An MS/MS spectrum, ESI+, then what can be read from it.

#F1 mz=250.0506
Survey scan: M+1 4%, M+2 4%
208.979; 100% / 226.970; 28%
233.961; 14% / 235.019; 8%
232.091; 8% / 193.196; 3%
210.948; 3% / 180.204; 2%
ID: Likely inorganic or metal-containing ion. (p = 0.80). Eluted at 15.0 min. Collision energy 35.

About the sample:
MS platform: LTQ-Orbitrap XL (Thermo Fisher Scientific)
Run details: a blank or control run
Dataset: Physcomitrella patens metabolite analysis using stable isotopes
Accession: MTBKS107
